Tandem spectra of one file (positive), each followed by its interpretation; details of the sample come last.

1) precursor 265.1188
Large [>15%] at m/z 67.0549 [C5H7+], 69.0341 [C4H5O+], 71.0497 [C4H7O+], 79.0548 [C6H7+], 81.0704 [C6H9+], 85.0653 [C5H9O+], 91.0547 [C7H7+], 93.0703 [C7H9+], 95.0496 [C6H7O+], 95.0859 [C7H11+], 99.0444 [C5H7O2+], 105.0702 [C8H9+], 107.0858 [C8H11+], 109.0651 [C7H9O+], 119.0858 [C9H11+], 121.0649 [C8H9O+], 121.1014 [C9H13+], 123.0806 [C8H11O+], 131.0857 [C10H11+], 133.1013 [C10H13+], 135.0806 [C9H11O+], 137.0962 [C9H13O+], 145.0649 [C10H9O+], 145.1012 [C11H13+], 147.0805 [C10H11O+], 149.0962 [C10H13O+], 159.0804 [C11H11O+], 159.1169 [C12H15+], 161.0961 [C11H13O+], 173.0597 [C11H9O2+], 187.1118, 189.0914 [C12H13O2+], 205.0856 [C12H13O3+], 205.1223, 229.1220, 247.1329.
Identity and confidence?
Composition C13H17N2O4+; not identified further. A better scan would help confirm this. (p = 0.98). Observed at 238 s.

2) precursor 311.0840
Large [>15%] at m/z 67.0549 [C5H7+], 69.0341 [C4H5O+], 71.0498 [C4H7O+], 79.0548 [C6H7+], 81.0704 [C6H9+], 85.0653 [C5H9O+], 93.0703 [C7H9+], 95.0860 [C7H11+], 99.0445 [C5H7O2+], 99.0809 [C6H11O+], 105.0703 [C8H9+], 107.0859 [C8H11+], 108.0447 [C6H6NO+], 109.0651 [C7H9O+], 109.1015 [C8H13+], 119.0858 [C9H11+], 121.1014 [C9H13+], 123.0807 [C8H11O+], 125.0963 [C8H13O+], 127.0755 [C7H11O2+], 127.1119, 133.1013 [C10H13+], 137.0963 [C9H13O+], 147.1169, 149.0961 [C10H13O+], 155.1067 [C9H15O2+], 156.0113 [C6H6NO2S+], 156.0769 [C6H10N3O2+], 165.1274 [C9H15N3+•], 175.1481, 189.1275 [C11H15N3+•], 193.1588, 211.1691, 275.2001, 293.2107, 311.0816 [C12H15N4O4S+ precursor].
Identity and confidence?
[M+H]+ of C12H14N4O4S; probably Sulfadimethoxine, COc1cc(NS(=O)(=O)c2ccc(N)cc2)nc(OC)n1 or a near isomer. Class: Benzene and substituted derivatives. A better scan would help confirm this. (p = 0.85). Observed at 239 s.
Candidates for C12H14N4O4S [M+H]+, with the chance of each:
- Sulfadimethoxine, COc1cc(NS(=O)(=O)c2ccc(N)cc2)nc(OC)n1 0.35
- Sulfadoxine, COc1ncnc(NS(=O)(=O)c2ccc(N)cc2)c1OC 0.07
- sulphamoprine, COc1cc(OC)nc(NS(=O)(=O)c2ccc(N)cc2)n1 0.05
- something else 0.53

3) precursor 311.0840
Large [>15%] at m/z 67.0549 [C5H7+], 69.0341 [C4H5O+], 71.0498 [C4H7O+], 79.0548 [C6H7+], 81.0704 [C6H9+], 85.0653 [C5H9O+], 93.0703 [C7H9+], 95.0496 [C6H7O+], 95.0860 [C7H11+], 99.0445 [C5H7O2+], 99.0809 [C6H11O+], 105.0702 [C8H9+], 107.0859 [C8H11+], 108.0447 [C6H6NO+], 109.0651 [C7H9O+], 109.1015 [C8H13+], 119.0857 [C9H11+], 121.1014 [C9H13+], 123.0806 [C8H11O+], 125.0963 [C8H13O+], 127.0754 [C7H11O2+], 127.1119, 133.1013 [C10H13+], 137.0961 [C9H13O+], 147.1168, 149.0962 [C10H13O+], 151.1118 [C10H15O+], 155.1067 [C9H15O2+], 156.0113 [C6H6NO2S+], 156.0768 [C6H10N3O2+], 165.1275, 189.1275 [C11H15N3+•], 193.1587, 275.2003, 293.2108, 311.0812 [C12H15N4O4S+ precursor].
What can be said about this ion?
[M+H]+ of C12H14N4O4S; probably Sulfadimethoxine, COc1cc(NS(=O)(=O)c2ccc(N)cc2)nc(OC)n1 or a near isomer. A better scan would help confirm this. (p = 0.84). Observed at 239 s.
Candidates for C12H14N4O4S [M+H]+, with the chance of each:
- Sulfadimethoxine, COc1cc(NS(=O)(=O)c2ccc(N)cc2)nc(OC)n1 0.35
- Sulfadoxine, COc1ncnc(NS(=O)(=O)c2ccc(N)cc2)c1OC 0.07
- sulphamoprine, COc1cc(OC)nc(NS(=O)(=O)c2ccc(N)cc2)n1 0.05
- something else 0.53

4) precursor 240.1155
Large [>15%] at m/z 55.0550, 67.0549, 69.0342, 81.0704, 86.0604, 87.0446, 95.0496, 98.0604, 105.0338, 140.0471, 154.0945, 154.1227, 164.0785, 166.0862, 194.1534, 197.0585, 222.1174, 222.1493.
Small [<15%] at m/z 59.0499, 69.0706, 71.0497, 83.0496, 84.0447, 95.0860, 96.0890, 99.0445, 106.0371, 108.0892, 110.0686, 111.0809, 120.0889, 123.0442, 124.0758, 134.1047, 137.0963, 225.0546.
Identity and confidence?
By mass alone: 95.0860 C7H11+, 86.0604 C4H8NO+, 84.0447 C4H6NO+, 81.0704 C6H9+, 69.0706 C5H9+, 69.0342 C4H5O+, 67.0549 C5H7+, 59.0499 C3H7O+, 55.0550 C4H7+. Observed at 238 s.

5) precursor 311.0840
Large [>15%] at m/z 67.0549 [C5H7+], 69.0341 [C4H5O+], 71.0498 [C4H7O+], 79.0548 [C6H7+], 81.0704 [C6H9+], 93.0703 [C7H9+], 95.0495 [C6H7O+], 95.0860 [C7H11+], 97.0652 [C6H9O+], 99.0445 [C5H7O2+], 99.0808 [C6H11O+], 105.0702 [C8H9+], 107.0859 [C8H11+], 108.0447 [C6H6NO+], 109.0651 [C7H9O+], 109.1014 [C8H13+], 111.0807 [C7H11O+], 119.0858 [C9H11+], 121.1014 [C9H13+], 123.0806 [C8H11O+], 125.0963 [C8H13O+], 127.0754 [C7H11O2+], 127.1119, 133.1013 [C10H13+], 137.0962 [C9H13O+], 147.1168, 149.0962 [C10H13O+], 151.1119 [C10H15O+], 155.1066 [C9H15O2+], 156.0114 [C6H6NO2S+], 156.0768 [C6H10N3O2+], 165.1275, 189.1275 [C11H15N3+•], 275.1999, 293.2104, 311.0808 [C12H15N4O4S+ precursor].
Best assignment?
[M+H]+ of C12H14N4O4S; probably Sulfadimethoxine, COc1cc(NS(=O)(=O)c2ccc(N)cc2)nc(OC)n1 or a near isomer. Class: Benzene and substituted derivatives. A better scan would help confirm this. (p = 0.88). Observed at 237 s.
Candidates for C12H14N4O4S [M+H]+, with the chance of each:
- Sulfadimethoxine, COc1cc(NS(=O)(=O)c2ccc(N)cc2)nc(OC)n1 0.39
- Sulfadoxine, COc1ncnc(NS(=O)(=O)c2ccc(N)cc2)c1OC 0.08
- sulphamoprine, COc1cc(OC)nc(NS(=O)(=O)c2ccc(N)cc2)n1 0.06
- something else 0.47

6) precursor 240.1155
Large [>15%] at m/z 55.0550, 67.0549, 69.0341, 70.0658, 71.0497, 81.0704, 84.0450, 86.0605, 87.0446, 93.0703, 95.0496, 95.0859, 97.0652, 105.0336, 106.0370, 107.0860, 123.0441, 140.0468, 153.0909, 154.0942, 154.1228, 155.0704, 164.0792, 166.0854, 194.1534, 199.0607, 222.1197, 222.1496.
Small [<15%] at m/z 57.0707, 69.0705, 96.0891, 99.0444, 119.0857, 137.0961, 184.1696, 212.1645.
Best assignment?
By mass alone: 119.0857 C9H11+, 107.0860 C8H11+, 95.0859 C7H11+, 93.0703 C7H9+, 86.0605 C4H8NO+, 84.0450 C4H6NO+, 81.0704 C6H9+, 71.0497 C4H7O+, 70.0658 C4H8N+, 69.0705 C5H9+, 69.0341 C4H5O+, 67.0549 C5H7+, 57.0707 C4H9+, 55.0550 C4H7+. Often a marker: 84.0450 (glutamate or glutamine fragment), 70.0658 (proline immonium); isomers are possible. Observed at 239 s.

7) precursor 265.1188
Large [>15%] at m/z 67.0549 [C5H7+], 71.0498 [C4H7O+], 79.0548 [C6H7+], 81.0704 [C6H9+], 85.0653 [C5H9O+], 91.0547 [C7H7+], 93.0703 [C7H9+], 95.0496 [C6H7O+], 95.0860 [C7H11+], 97.0652 [C6H9O+], 99.0445 [C5H7O2+], 105.0703 [C8H9+], 107.0858 [C8H11+], 109.0650 [C7H9O+], 117.0702 [C9H9+], 119.0858 [C9H11+], 121.0650 [C8H9O+], 121.1015 [C9H13+], 123.0806 [C8H11O+], 131.0856 [C10H11+], 133.1013 [C10H13+], 135.0805 [C9H11O+], 137.0962 [C9H13O+], 145.0650 [C10H9O+], 145.1012 [C11H13+], 147.0805 [C10H11O+], 149.0960 [C10H13O+], 159.1169 [C12H15+], 161.0962 [C11H13O+], 173.0598 [C11H9O2+], 187.1118, 189.0912 [C12H13O2+], 205.1223, 229.1222, 247.1326, 247.1687.
Annotation?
Composition C13H17N2O4+; not identified further. A better scan would help confirm this. (p = 0.98). Observed at 237 s.

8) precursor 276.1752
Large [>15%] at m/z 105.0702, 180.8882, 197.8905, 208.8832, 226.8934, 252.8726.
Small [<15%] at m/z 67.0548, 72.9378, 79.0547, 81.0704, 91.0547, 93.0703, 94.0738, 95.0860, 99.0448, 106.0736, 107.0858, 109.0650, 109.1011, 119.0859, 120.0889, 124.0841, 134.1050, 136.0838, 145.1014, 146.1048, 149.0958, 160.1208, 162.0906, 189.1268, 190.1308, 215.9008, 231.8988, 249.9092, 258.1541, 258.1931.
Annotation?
Ion formula probably C20H22N+. A better scan would help confirm this. Some main peaks are unassigned, so the spectrum may be mixed. Observed at 238 s.

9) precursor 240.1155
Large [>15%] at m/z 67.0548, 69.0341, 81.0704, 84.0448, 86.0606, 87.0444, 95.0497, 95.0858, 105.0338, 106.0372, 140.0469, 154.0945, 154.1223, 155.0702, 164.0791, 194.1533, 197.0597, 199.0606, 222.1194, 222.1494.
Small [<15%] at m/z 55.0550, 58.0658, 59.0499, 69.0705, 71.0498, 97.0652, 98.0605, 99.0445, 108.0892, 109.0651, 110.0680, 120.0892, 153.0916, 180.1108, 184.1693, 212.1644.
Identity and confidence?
By mass alone: 95.0858 C7H11+, 95.0497 C6H7O+, 86.0606 C4H8NO+, 84.0448 C4H6NO+, 81.0704 C6H9+, 71.0498 C4H7O+, 69.0705 C5H9+, 69.0341 C4H5O+, 67.0548 C5H7+, 59.0499 C3H7O+, 58.0658 C3H8N+, 55.0550 C4H7+. Often a marker: 84.0448 (glutamate or glutamine fragment); isomers are possible. Observed at 238 s.

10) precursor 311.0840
Large [>15%] at m/z 67.0549 [C5H7+], 69.0341 [C4H5O+], 71.0498 [C4H7O+], 79.0548 [C6H7+], 81.0704 [C6H9+], 85.0653 [C5H9O+], 93.0703 [C7H9+], 95.0496 [C6H7O+], 95.0860 [C7H11+], 97.0652 [C6H9O+], 99.0445 [C5H7O2+], 99.0808 [C6H11O+], 105.0703 [C8H9+], 107.0859 [C8H11+], 108.0447 [C6H6NO+], 109.0651 [C7H9O+], 109.1015 [C8H13+], 119.0858 [C9H11+], 121.1014 [C9H13+], 123.0807 [C8H11O+], 125.0963 [C8H13O+], 127.0755 [C7H11O2+], 127.1119, 133.1013 [C10H13+], 137.0962 [C9H13O+], 147.1169, 149.0961 [C10H13O+], 151.1118 [C10H15O+], 155.1066 [C9H15O2+], 156.0114 [C6H6NO2S+], 156.0768 [C6H10N3O2+], 165.1274 [C9H15N3+•], 189.1274 [C11H15N3+•], 275.2003, 293.2107, 311.0812 [C12H15N4O4S+ precursor].
Identity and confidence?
[M+H]+ of C12H14N4O4S; probably Sulfadimethoxine, COc1cc(NS(=O)(=O)c2ccc(N)cc2)nc(OC)n1 or a near isomer. A better scan would help confirm this. (p = 0.88). Observed at 238 s.
Candidates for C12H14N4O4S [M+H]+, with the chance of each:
- Sulfadimethoxine, COc1cc(NS(=O)(=O)c2ccc(N)cc2)nc(OC)n1 0.39
- Sulfadoxine, COc1ncnc(NS(=O)(=O)c2ccc(N)cc2)c1OC 0.08
- sulphamoprine, COc1cc(OC)nc(NS(=O)(=O)c2ccc(N)cc2)n1 0.06
- something else 0.47

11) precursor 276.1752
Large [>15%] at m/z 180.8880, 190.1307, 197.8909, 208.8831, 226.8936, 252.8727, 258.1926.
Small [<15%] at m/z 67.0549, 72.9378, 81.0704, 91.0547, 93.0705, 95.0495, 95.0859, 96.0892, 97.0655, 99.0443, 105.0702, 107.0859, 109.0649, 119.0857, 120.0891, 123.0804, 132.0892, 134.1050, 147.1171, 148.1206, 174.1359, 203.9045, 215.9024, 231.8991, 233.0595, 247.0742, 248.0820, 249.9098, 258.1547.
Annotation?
Ion formula probably C20H22N+. A better scan would help confirm this. Some main peaks are unassigned, so the spectrum may be mixed. Observed at 239 s.

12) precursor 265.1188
Large [>15%] at m/z 67.0549 [C5H7+], 71.0498 [C4H7O+], 79.0548 [C6H7+], 81.0704 [C6H9+], 85.0653 [C5H9O+], 91.0547 [C7H7+], 93.0703 [C7H9+], 95.0496 [C6H7O+], 95.0861 [C7H11+], 99.0445 [C5H7O2+], 105.0702 [C8H9+], 107.0859 [C8H11+], 109.0651 [C7H9O+], 115.0545 [C9H7+], 117.0702 [C9H9+], 119.0857 [C9H11+], 121.0650 [C8H9O+], 121.1014 [C9H13+], 123.0807 [C8H11O+], 131.0857 [C10H11+], 135.0806 [C9H11O+], 145.0649 [C10H9O+], 145.1014 [C11H13+], 147.0806 [C10H11O+], 149.0962 [C10H13O+], 159.1169 [C12H15+], 161.0961 [C11H13O+], 173.0598 [C11H9O2+], 187.1117, 189.0908 [C12H13O2+], 190.0625 [C11H10O3+•], 205.0859 [C12H13O3+], 205.1221, 217.0859, 229.1228, 247.1329.
Which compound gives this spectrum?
Ion formula probably C13H17N2O4+. (p = 0.60). Observed at 239 s.

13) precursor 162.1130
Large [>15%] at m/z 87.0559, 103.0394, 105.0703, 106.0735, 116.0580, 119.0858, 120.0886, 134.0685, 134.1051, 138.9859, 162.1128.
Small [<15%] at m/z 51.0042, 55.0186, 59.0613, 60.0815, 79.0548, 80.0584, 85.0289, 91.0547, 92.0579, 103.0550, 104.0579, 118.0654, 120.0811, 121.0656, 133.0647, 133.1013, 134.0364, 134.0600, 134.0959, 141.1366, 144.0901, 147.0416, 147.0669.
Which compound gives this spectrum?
Ion formula probably C7H16NO3+. A better scan would help confirm this. Some main peaks are unassigned, so the spectrum may be mixed. Observed at 239 s.

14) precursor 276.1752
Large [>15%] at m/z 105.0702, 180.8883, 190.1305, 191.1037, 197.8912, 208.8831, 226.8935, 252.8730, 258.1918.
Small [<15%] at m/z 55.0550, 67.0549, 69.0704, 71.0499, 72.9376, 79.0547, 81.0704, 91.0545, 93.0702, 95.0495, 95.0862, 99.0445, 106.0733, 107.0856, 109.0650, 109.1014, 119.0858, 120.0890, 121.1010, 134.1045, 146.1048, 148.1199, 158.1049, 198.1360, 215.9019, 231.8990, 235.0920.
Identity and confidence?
Ion formula probably C20H22N+. A better scan would help confirm this. Some main peaks are unassigned, so the spectrum may be mixed. Observed at 237 s.

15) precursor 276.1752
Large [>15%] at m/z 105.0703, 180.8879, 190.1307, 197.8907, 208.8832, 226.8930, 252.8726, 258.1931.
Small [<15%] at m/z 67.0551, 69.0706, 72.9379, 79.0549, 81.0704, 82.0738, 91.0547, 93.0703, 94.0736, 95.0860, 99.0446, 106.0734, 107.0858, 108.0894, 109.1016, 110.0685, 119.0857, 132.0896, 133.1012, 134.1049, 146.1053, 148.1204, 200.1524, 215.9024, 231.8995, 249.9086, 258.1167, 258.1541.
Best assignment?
Ion formula probably C20H22N+. A better scan would help confirm this. Some main peaks are unassigned, so the spectrum may be mixed. Observed at 238 s.

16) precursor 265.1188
Large [>15%] at m/z 67.0548 [C5H7+], 71.0497 [C4H7O+], 79.0548 [C6H7+], 81.0704 [C6H9+], 85.0653 [C5H9O+], 91.0547 [C7H7+], 93.0703 [C7H9+], 95.0496 [C6H7O+], 95.0860 [C7H11+], 99.0445 [C5H7O2+], 105.0702 [C8H9+], 107.0858 [C8H11+], 109.0651 [C7H9O+], 117.0701 [C9H9+], 119.0858 [C9H11+], 121.0650 [C8H9O+], 121.1013 [C9H13+], 123.0806 [C8H11O+], 131.0856 [C10H11+], 133.1013 [C10H13+], 135.0805 [C9H11O+], 137.0961 [C9H13O+], 145.0649 [C10H9O+], 145.1012 [C11H13+], 147.0803 [C10H11O+], 159.1167 [C12H15+], 161.0961 [C11H13O+], 173.0598 [C11H9O2+], 187.1117, 189.0909 [C12H13O2+], 190.0623 [C11H10O3+•], 205.0859 [C12H13O3+], 205.1224, 217.0859, 229.1223, 247.1326.
What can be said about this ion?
Ion formula probably C13H17N2O4+. (p = 0.60). Observed at 238 s.

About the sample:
Source given for the study: chemicals
Acquired on: Q Exactive Plus
Study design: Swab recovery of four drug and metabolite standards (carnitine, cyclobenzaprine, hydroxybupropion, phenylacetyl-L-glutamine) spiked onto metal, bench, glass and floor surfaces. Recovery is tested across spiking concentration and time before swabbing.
Time: 45 min
Dose: 0.001 uM
Setting: Metal surface
Material: hydroxybupropion
Project: Swabbing Project Massive Documents data
